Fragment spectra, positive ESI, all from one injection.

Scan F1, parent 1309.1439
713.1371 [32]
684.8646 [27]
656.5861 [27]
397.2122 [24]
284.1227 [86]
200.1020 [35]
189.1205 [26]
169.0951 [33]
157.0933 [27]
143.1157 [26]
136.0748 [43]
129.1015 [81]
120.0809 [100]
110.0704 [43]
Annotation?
Not annotated. RT 6.7 min.

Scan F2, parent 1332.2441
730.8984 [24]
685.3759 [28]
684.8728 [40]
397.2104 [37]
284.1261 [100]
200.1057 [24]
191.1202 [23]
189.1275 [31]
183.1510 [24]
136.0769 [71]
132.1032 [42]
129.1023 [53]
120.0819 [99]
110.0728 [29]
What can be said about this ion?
Not annotated. RT 6.7 min.

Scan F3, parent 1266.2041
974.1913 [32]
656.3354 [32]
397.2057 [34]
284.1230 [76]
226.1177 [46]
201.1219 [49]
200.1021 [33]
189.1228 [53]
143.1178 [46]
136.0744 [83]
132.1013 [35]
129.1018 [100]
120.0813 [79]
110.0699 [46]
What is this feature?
By mass alone: 143.1178 C7H15N2O+. RT 6.6 min.

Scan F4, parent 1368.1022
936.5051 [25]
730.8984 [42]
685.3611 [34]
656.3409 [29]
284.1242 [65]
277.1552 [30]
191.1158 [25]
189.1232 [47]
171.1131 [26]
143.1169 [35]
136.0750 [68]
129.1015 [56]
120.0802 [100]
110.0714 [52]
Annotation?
No annotation. RT 6.7 min.

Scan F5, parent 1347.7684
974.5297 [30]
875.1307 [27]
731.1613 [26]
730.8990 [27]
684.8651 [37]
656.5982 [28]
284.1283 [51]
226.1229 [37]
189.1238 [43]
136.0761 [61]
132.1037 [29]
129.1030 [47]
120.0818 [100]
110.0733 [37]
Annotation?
By mass alone: 136.0761 C8H10NO+. Commonly read as 136.0761 (tyrosine immonium), though other structures fit. RT 6.7 min.

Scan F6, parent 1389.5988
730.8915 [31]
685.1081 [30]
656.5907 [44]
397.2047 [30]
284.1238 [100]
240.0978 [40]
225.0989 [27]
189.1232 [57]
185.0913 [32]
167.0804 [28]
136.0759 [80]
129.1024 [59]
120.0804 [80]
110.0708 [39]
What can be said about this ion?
By mass alone: 136.0759 C8H10NO+. Commonly read as 136.0759 (tyrosine immonium), though other structures fit. RT 6.7 min.

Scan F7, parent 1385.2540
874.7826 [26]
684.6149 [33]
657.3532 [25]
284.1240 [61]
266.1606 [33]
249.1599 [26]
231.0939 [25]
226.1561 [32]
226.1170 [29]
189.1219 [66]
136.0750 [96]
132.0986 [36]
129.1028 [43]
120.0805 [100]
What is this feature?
Unknown. RT 6.6 min.

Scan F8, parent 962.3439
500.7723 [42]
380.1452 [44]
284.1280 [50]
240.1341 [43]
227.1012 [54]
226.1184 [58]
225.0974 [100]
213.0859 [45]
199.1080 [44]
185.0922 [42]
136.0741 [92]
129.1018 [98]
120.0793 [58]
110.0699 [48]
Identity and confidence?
Not annotated. RT 6.6 min.

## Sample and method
Sample origin: Homo sapiens
MS platform: maXis
Study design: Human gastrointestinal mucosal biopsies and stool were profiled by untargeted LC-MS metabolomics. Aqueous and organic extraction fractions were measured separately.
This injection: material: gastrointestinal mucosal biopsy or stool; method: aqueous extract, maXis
Study: Human dataset
MassIVE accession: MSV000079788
